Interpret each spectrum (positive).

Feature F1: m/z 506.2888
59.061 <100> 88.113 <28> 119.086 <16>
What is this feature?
By mass alone: 119.086 C9H11+, 88.113 C5H14N+, 59.061 C2H7N2+. No confident formula. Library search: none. Retention 120 s.

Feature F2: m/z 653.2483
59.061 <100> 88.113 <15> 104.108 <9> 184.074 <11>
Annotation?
By mass alone: 104.108 C5H14NO+, 88.113 C5H14N+, 59.061 C2H7N2+. No confident formula. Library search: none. Retention 174 s.

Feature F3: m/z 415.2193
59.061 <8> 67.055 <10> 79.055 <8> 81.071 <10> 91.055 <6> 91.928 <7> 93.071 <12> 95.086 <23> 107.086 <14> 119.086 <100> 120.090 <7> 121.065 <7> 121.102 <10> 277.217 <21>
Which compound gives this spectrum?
By mass alone: 119.086 C9H11+, 107.086 C8H11+, 95.086 C7H11+. No confident formula. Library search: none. Retention 234 s.

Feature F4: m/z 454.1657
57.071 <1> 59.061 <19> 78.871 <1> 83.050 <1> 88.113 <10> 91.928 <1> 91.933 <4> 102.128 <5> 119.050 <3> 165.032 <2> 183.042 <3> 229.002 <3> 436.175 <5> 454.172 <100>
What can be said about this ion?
By mass alone: 102.128 C6H16N+, 88.113 C5H14N+, 59.061 C2H7N2+. No confident formula. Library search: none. Retention 124 s.

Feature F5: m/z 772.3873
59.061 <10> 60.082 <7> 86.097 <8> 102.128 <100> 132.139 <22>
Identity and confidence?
By mass alone: 132.139 C7H18NO+, 102.128 C6H16N+, 59.061 C2H7N2+. No confident formula. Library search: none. Retention 258 s.

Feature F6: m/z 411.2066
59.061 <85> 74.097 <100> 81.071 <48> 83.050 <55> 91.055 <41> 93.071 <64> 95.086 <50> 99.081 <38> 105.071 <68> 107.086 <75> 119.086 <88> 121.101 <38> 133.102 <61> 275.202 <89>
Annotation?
By mass alone: 119.086 C9H11+, 74.097 C4H12N+, 59.061 C2H7N2+. Candidate ion formulas, none certain: C19H31N4O4S+, score 0.09. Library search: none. Retention 186 s.

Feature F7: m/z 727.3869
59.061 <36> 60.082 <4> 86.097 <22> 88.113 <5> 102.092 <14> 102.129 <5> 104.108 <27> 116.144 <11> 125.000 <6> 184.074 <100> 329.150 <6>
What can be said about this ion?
By mass alone: 104.108 C5H14NO+, 86.097 C5H12N+, 59.061 C2H7N2+. Often a marker: 104.108 (choline); isomers are possible. No confident formula. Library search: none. Retention 120 s.

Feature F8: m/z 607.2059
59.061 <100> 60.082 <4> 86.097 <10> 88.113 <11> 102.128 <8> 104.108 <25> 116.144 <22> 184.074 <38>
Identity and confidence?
By mass alone: 116.144 C7H18N+, 104.108 C5H14NO+, 59.061 C2H7N2+. Often a marker: 104.108 (choline); isomers are possible. No confident formula. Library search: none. Retention 146 s.

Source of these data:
Organism: Homo sapiens
Acquired on: Q-Exactive
Preparation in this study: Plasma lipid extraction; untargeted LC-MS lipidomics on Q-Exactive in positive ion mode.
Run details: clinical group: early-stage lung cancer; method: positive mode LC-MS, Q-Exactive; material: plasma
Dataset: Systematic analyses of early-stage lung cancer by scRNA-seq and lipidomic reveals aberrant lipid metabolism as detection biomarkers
